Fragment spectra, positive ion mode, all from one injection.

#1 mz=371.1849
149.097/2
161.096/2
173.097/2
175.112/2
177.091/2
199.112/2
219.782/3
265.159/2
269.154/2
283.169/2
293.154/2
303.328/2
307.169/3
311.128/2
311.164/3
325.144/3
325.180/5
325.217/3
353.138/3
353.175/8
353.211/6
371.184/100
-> Mass differences fit H2O to 353.175, C2H6O to 325.144, C2H4O2 to 311.164, CH2O2 + H2O to 307.169. Small ions: 149.097 C10H13O+. Elutes at 10.3 min.

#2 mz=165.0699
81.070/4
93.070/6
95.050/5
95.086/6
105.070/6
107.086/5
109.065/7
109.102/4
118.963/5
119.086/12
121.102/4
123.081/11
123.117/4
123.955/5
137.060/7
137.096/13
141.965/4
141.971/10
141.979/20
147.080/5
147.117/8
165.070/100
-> Unknown. Elutes at 10.3 min.

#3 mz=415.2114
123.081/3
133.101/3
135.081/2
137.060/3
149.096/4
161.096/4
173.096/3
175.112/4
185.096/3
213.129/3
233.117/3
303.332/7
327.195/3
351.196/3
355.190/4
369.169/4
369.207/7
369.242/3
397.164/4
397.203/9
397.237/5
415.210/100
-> Mass differences fit H2O to 397.203, CH2O2 to 369.207. Small ions: 135.081 C9H11O+, 133.101 C10H13+, 123.081 C8H11O+. Elutes at 10.1 min.

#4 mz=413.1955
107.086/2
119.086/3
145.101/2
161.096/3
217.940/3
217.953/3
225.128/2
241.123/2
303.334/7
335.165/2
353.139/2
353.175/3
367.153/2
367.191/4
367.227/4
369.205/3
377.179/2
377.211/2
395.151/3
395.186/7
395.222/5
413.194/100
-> Mass differences fit H2O to 395.186, CH2O2 to 367.191, C2H4O2 to 353.175. Small ions: 145.101 C11H13+, 119.086 C9H11+, 107.086 C8H11+. Elutes at 10.2 min.

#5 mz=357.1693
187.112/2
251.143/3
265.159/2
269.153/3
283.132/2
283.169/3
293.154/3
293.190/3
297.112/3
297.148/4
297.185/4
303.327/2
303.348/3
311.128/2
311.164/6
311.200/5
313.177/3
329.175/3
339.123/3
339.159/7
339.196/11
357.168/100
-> Mass differences fit CO to 329.175, CH2O2 to 311.164, CH2O2 + H2O to 293.154, C2H2O3 to 283.169. Elutes at 10.2 min.

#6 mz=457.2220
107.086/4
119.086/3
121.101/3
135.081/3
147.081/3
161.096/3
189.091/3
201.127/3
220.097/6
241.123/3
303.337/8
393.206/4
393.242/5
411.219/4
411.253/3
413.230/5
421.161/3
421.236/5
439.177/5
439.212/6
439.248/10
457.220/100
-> Mass differences fit H2O to 439.212, CH2O2 to 411.219, CH2O2 + H2O to 393.206. Small ions: 135.081 C9H11O+, 121.101 C9H13+, 119.086 C9H11+, 107.086 C8H11+. Elutes at 10.2 min.

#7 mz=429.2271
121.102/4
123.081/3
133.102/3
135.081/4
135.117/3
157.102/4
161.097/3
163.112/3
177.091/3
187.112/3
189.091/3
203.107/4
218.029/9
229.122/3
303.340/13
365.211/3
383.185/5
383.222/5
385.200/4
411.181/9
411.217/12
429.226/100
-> Mass differences fit CH2O2 to 383.222. Small ions: 157.102 C12H13+, 135.117 C10H15+, 133.102 C10H13+, 123.081 C8H11O+, 121.102 C9H13+. Elutes at 10.2 min.

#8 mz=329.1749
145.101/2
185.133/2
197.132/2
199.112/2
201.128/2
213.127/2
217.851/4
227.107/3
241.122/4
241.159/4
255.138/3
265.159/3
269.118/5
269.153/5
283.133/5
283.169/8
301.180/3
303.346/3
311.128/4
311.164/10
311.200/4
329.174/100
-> Mass differences fit CH2O2 + H2O to 265.159, C5H8O4 to 197.132. Small ions: 145.101 C11H13+. Elutes at 10.2 min.

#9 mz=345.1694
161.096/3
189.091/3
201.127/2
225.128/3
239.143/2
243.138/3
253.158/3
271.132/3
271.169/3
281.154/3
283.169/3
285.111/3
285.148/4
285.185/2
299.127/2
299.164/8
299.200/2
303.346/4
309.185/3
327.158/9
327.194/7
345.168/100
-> Mass differences fit CH2O2 + H2O to 281.154, C2H2O3 to 271.169. Elutes at 10.1 min.

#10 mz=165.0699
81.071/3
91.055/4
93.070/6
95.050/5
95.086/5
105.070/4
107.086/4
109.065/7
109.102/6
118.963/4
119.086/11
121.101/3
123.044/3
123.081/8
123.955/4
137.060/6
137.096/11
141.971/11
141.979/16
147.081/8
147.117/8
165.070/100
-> Small ions: 91.055 C7H7+. Elutes at 10.2 min.

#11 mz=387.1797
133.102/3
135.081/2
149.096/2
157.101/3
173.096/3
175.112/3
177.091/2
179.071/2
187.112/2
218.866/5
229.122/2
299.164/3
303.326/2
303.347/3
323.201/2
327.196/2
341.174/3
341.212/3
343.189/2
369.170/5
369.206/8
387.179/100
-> Mass differences fit H2O to 369.170. Small ions: 157.101 C12H13+, 149.096 C10H13O+, 135.081 C9H11O+, 133.102 C10H13+. Elutes at 10.2 min.

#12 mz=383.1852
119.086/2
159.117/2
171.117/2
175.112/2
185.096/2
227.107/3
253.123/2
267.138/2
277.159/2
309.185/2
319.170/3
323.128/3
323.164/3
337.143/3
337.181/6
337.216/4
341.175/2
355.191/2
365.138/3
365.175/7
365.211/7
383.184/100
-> Mass differences fit H2O to 365.175, CO to 355.191, CH2O2 to 337.181, CH2O2 + H2O to 319.170. Small ions: 171.117 C13H15+, 159.117 C12H15+, 119.086 C9H11+. Elutes at 10.2 min.

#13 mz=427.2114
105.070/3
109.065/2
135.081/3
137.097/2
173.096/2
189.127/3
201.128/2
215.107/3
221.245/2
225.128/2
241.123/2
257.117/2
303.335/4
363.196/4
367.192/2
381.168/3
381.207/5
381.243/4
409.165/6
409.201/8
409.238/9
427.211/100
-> Mass differences fit CH2O2 to 381.207, C2H4O2 to 367.192. Small ions: 137.097 C9H13O+, 109.065 C7H9O+, 105.070 C8H9+. Elutes at 10.2 min.

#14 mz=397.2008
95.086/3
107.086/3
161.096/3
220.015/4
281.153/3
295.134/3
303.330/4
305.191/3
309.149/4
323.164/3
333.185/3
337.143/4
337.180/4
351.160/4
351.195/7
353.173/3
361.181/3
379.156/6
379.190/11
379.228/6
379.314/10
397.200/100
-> Composition C24H29O5+; not identified further. Elutes at 10.1 min.

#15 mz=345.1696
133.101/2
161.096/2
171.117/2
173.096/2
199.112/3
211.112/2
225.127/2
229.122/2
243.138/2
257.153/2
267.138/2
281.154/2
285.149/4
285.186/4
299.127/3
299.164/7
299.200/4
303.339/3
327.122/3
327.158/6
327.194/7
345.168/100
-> Mass differences fit CH2O2 to 299.164, C2H4O2 to 285.149, C6H10O4 to 199.112. Small ions: 133.101 C10H13+. Elutes at 10.3 min.

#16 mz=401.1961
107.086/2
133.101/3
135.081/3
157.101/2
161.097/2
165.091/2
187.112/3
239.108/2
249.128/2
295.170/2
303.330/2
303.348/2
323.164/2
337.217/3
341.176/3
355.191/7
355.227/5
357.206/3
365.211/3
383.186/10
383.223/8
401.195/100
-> Mass differences fit H2O to 383.186, C2H4O2 to 341.176. Small ions: 157.101 C12H13+, 133.101 C10H13+, 107.086 C8H11+. Elutes at 10.2 min.

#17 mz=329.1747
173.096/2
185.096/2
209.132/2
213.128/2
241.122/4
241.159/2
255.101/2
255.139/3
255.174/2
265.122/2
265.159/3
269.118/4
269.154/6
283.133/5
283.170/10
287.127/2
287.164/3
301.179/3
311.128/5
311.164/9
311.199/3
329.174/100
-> Mass differences fit CH2O2 to 283.170, C2H6O to 283.133, C2H4O2 to 269.154, CH2O2 + H2O to 265.159. Elutes at 10.1 min.

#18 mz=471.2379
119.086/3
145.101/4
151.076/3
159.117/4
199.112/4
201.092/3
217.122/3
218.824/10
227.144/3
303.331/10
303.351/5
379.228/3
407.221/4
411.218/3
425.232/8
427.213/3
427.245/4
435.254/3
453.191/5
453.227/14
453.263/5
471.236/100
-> Mass differences fit C2H4O2 to 411.218. Small ions: 145.101 C11H13+, 119.086 C9H11+. Elutes at 10.2 min.

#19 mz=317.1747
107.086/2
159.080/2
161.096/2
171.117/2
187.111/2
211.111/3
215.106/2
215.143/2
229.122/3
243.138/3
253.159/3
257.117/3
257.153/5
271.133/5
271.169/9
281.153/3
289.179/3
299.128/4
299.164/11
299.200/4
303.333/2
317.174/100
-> Mass differences fit C2H6O to 271.133, CH2O2 + H2O to 253.159, C6H10O4 to 171.117. Small ions: 107.086 C8H11+. Elutes at 10.2 min.

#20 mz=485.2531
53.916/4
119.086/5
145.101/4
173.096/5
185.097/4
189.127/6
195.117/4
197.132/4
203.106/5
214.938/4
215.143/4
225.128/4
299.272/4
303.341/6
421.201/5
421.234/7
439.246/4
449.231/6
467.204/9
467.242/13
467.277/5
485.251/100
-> Small ions: 119.086 C9H11+. Elutes at 10.3 min.

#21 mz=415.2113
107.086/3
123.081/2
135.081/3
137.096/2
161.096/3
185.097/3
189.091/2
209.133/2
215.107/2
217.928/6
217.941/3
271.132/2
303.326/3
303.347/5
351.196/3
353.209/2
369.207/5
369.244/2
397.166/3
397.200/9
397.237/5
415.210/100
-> Mass differences fit CH2O2 to 369.207, CH2O2 + H2O to 351.196. Small ions: 135.081 C9H11O+, 123.081 C8H11O+, 107.086 C8H11+. Elutes at 10.3 min.

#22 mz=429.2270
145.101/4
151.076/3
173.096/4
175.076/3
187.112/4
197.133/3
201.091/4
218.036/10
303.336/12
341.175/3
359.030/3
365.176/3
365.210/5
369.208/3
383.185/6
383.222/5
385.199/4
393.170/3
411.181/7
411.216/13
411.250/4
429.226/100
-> Mass differences fit CH2O2 to 383.222, C2H4O2 to 369.208. Elutes at 10.1 min.

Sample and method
MS platform: Orbitrap QExactive HF
Preparation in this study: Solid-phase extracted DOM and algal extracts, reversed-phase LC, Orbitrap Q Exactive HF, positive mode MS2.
Material: Suwannee River NOM reference standard
Run type: standard
Data set: DOM Interlab-LCMS 2021 - lab15
